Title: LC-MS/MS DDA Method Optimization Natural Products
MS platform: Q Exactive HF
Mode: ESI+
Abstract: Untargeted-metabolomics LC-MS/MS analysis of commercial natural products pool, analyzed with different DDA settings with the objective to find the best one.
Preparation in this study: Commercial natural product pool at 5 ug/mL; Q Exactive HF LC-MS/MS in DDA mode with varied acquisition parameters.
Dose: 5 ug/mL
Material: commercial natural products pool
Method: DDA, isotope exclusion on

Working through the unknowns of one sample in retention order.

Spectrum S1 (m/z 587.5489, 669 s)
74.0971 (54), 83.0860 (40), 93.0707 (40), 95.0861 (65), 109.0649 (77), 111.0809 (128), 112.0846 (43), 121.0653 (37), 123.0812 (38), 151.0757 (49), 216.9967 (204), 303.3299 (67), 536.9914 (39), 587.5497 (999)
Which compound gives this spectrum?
Fragments with one fitting formula: 151.0757 C9H11O2+, 121.0653 C8H9O+, 111.0809 C7H11O+, 109.0649 C7H9O+, 95.0861 C7H11+, 83.0860 C6H11+.

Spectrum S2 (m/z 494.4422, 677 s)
57.0708 (103, C4H9+), 67.0793 (31), 74.0971 (999), 89.9253 (33), 117.0226 (33), 265.2559 (33), 303.3074 (41), 303.3412 (55)
What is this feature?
Ion formula probably C27H60NO6+. A better scan would help confirm this.

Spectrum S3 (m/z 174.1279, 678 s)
105.9422 (13), 106.0650 (20, C7H8N+ (C5H8 lost)), 111.0553 (56), 118.0653 (75, C8H8N+ (C4H8 lost)), 131.0732 (14), 132.0811 (219, C9H10N+ (C3H6 lost)), 133.0636 (35), 144.0809 (29, C10H10N+ (C2H6 lost)), 145.0885 (50, C10H11N+•), 146.0964 (35, C10H12N+ (C2H4 lost)), 147.0669 (20), 158.0963 (29, C11H12N+ (CH4 lost)), 159.1044 (65, C11H13N+•), 174.1279 (999, C12H16N+ (precursor))
What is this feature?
Likely 2,2,4-Trimethyl-1,2-dihydroquinoline, CC1=CC(C)(C)Nc2ccccc21 (C12H15N, [M+H]+).
Ranked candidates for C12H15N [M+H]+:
- 2,2,4-Trimethyl-1,2-dihydroquinoline, CC1=CC(C)(C)Nc2ccccc21 (84%)
- other (16%)

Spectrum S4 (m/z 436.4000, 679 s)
57.0706 (101, C4H9+), 74.0971 (999), 99.1322 (48), 153.1136 (53), 303.3241 (81), 305.2994 (48)
What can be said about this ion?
Ion formula C24H54NO5+; adduct and structure open. A better scan would help confirm this.

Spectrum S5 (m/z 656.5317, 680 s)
57.0707 (316, C4H9+), 71.0862 (290, C5H11+), 73.0652 (125, C4H9O+), 74.0969 (138), 85.1017 (189, C6H13+), 87.0446 (65, C4H7O2+), 89.0602 (999), 97.1012 (81, C7H13+), 117.0909 (61, C6H13O2+), 133.0863 (420), 177.1122 (88), 218.1262 (142), 236.9262 (40), 340.7798 (41)
Identity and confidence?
Likely CCCCCCCCCCCCCCCCOCCOCCOCCOCCOCCOCCOCCOCCOCCO or a close isomer (C34H70O10, [M+NH4]+).
Ranked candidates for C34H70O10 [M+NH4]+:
- CCCCCCCCCCCCCCCCOCCOCCOCCOCCOCCOCCOCCOCCOCCO (70%)
- other (30%)

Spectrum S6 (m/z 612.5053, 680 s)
57.0706 (286, C4H9+), 69.0704 (59, C5H9+), 71.0861 (316, C5H11+), 73.0653 (115, C4H9O+), 74.0969 (98), 83.0861 (37), 85.1017 (220, C6H13+), 89.0602 (999), 97.1017 (53, C7H13+), 117.0908 (37), 133.0860 (402), 177.1123 (84), 303.3142 (82), 303.3525 (55)
Identity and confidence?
Tentatively CCCCCCCCCCCCOCCOCCOCCOCCOCCOCCOCCOCCOCCCC or a related isomer (C32H66O9, [M+NH4]+).
Ranked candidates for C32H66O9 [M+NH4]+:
- CCCCCCCCCCCCOCCOCCOCCOCCOCCOCCOCCOCCOCCCC (63%)
- CCCCCCCCCCCCCCCCOCCOCCOCCOCCOCCOCCOCCOCCO (4%)
- other (33%)

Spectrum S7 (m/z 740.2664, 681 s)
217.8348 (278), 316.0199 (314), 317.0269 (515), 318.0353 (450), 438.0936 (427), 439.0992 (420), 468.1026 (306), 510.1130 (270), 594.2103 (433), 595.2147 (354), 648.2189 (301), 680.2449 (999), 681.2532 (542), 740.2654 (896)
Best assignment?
Neutral losses: C2H4O2 to 680.2449, C6H10O4 to 594.2103.

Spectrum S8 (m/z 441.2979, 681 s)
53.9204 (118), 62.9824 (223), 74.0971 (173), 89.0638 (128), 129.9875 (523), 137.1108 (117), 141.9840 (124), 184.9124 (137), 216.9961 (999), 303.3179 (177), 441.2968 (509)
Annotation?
Ion formula probably C26H42NaO4+. The call may need more than this one scan.

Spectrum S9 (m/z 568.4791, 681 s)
57.0706 (267, C4H9+), 71.0861 (252, C5H11+), 73.0653 (63, C4H9O+), 74.0969 (78), 83.0860 (44, C6H11+), 85.1018 (213, C6H13+), 87.0442 (36), 89.0603 (999), 97.1015 (40, C7H13+), 99.1173 (33), 117.0913 (47, C6H13O2+), 133.0863 (351), 177.1120 (72), 217.9024 (75)
Best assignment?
Tentatively CCCCCCCCCCCCCCCCOCCOCCOCCOCCOCCOCCOCCO or a related isomer (C30H62O8, [M+NH4]+).
Ranked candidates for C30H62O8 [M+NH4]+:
- CCCCCCCCCCCCCCCCOCCOCCOCCOCCOCCOCCOCCO (66%)
- other (34%)

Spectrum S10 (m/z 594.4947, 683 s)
55.0551 (115, C4H7+), 57.0706 (158, C4H9+), 69.0705 (215, C5H9+), 71.0862 (59, C5H11+), 81.0704 (90, C6H9+), 83.0862 (207, C6H11+), 89.0603 (999), 95.0861 (95, C7H11+), 97.1018 (199, C7H13+), 109.1015 (86, C8H13+), 111.1176 (116, C8H15+), 133.0862 (360), 177.1127 (99), 220.7859 (54)
Annotation?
Tentatively CCCCCCCCC=CCCCCCCCCOCCOCCOCCOCCOCCOCCOCCO or a related isomer (C32H64O8, [M+NH4]+).
Ranked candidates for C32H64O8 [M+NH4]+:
- CCCCCCCCC=CCCCCCCCCOCCOCCOCCOCCOCCOCCOCCO (61%)
- other (39%)

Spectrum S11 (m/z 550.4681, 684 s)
57.0707 (134, C4H9+), 64.9780 (61), 67.0550 (110, C5H7+), 69.0706 (237, C5H9+), 71.0862 (121, C5H11+), 81.0707 (61, C6H9+), 83.0864 (243, C6H11+), 89.0603 (999), 95.0859 (105, C7H11+), 97.1016 (145, C7H13+), 111.1175 (77, C8H15+), 133.0861 (423), 177.1120 (105), 217.8808 (277)
Annotation?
Tentatively CCCCCCCCC=CCCCCCCCCOCCOCCOCCOCCOCCOCCO or a related isomer (C30H60O7, [M+NH4]+). Class: Organooxygen compounds.
Ranked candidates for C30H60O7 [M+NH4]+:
- CCCCCCCCC=CCCCCCCCCOCCOCCOCCOCCOCCOCCO (61%)
- other (39%)

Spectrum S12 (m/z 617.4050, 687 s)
57.0342 (178, C3H5O+), 85.0290 (224, C4H5O2+), 95.0860 (163, C7H11+), 107.0860 (612, C8H11+), 109.1016 (184, C8H13+), 111.0809 (170, C7H11O+), 121.1014 (175, C9H13+), 123.0807 (261, C8H11O+), 125.0964 (999, C8H13O+), 133.1013 (269, C10H13+), 139.1119 (167, C9H15O+), 149.0963 (797, C10H13O+), 151.1118 (160, C10H15O+), 161.0963 (239, C11H13O+)
What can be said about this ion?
Ion formula probably C36H57O8+.

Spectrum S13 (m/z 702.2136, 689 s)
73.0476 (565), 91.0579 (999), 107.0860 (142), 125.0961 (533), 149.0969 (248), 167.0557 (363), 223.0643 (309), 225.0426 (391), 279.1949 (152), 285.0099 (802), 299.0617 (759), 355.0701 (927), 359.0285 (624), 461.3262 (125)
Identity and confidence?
Reads as siloxane background ion.

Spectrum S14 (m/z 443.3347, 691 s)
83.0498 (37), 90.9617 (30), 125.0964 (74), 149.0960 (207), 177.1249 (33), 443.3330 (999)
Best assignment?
Fragments with one fitting formula: 149.0960 C10H13O+, 125.0964 C8H13O+. Tentative formulas, best first: C23H48NaO6+ 0.11.

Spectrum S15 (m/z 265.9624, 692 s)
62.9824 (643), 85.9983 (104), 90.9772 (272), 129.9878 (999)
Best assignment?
Reads as inorganic or metal-containing ion.
